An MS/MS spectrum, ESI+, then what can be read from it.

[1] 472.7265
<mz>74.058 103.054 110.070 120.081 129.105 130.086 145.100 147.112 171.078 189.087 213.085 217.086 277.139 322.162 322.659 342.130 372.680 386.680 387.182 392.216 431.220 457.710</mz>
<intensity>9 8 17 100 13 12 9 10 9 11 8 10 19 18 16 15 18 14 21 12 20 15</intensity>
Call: Low-mass fragments fit 130.086 C6H12NO2+, 120.081 C8H10N+, 103.054 C8H7+. Commonly read as 120.081 (phenylalanine immonium), though other structures fit. Eluted at 4.4 min.

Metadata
Sample origin: Homo sapiens
Acquired on: maXis
Extract: ethanol-water (9:1)
Material: blood plasma
Clinical group: AIDS
Method: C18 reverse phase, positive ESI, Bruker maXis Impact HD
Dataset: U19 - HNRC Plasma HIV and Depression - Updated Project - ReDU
